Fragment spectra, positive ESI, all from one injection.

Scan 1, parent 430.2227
111.044 / 2737 [C6H7O2+]; 119.086 / 2081 [C9H11+]; 133.065 / 9985 [C9H9O+]; 151.075 / 1924 [C9H11O2+]; 263.130 / 5342 [C15H19O4+]; 279.125 / 9722 [C15H19O5+]; 370.181 / 1025; 395.189 / 3496 [C24H27O5+]; 413.197 / 10000 [C24H29O6+]; 430.225 / 4036 [C24H32NO6+ (precursor)]
Interpretation: Likely formula C24H28O6 ([M+NH4]+, ion C24H32NO6+). A better scan would help confirm this. Confidence 0.80. tR 0.8 min.

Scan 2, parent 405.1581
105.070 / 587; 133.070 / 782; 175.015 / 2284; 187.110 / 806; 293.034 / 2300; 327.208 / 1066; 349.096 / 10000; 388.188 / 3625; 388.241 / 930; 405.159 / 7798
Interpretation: Losses from the precursor: C4H8 to 349.096. Fragments with one fitting formula: 105.070 C8H9+. No formula scored well. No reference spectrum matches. tR 0.9 min.

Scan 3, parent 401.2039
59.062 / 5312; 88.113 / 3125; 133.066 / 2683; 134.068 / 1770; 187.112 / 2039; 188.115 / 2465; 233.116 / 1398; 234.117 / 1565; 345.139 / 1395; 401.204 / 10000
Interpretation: Fragments with one fitting formula: 88.113 C5H14N+. No formula scored well. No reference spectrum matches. tR 1.0 min.

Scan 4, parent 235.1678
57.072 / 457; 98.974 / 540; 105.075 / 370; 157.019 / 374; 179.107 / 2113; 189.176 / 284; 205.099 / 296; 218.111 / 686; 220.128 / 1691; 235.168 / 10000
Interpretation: Likely 3,5-Ditert-butyl-4-hydroxybenzaldehyde, CC(C)(C)c1cc(C=O)cc(C(C)(C)C)c1O (C15H22O2, [M+H]+). tR 1.0 min.

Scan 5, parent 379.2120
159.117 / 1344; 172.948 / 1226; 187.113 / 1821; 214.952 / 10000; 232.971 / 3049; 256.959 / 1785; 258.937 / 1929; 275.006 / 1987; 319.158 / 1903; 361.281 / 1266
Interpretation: Fragments with one fitting formula: 159.117 C12H15+. No formula scored well. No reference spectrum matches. tR 1.1 min.

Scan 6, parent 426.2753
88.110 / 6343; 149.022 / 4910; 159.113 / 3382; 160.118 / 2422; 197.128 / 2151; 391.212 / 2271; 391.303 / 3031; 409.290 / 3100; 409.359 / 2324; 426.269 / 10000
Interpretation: No formula scored well. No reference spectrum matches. tR 1.2 min.

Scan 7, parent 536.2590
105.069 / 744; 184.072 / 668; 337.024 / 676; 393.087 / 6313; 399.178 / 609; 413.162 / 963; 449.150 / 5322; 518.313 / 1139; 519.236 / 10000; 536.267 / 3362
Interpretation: Losses from the precursor: NH3 to 519.236. No formula scored well. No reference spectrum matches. tR 1.2 min.

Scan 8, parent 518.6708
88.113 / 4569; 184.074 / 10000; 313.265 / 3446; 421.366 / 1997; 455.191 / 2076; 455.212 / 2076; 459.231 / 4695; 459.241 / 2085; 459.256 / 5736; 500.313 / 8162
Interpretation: Fragments with one fitting formula: 88.113 C5H14N+. No formula scored well. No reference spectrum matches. tR 1.3 min.

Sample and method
Organism or sample type: Rattus norvegicus
Run details: method: reversed phase LC-QTOF; genotype: high capacity runner; treatment: caloric restriction 40%; material: plasma; time: 52 weeks of diet; feeding state: Fast
Title: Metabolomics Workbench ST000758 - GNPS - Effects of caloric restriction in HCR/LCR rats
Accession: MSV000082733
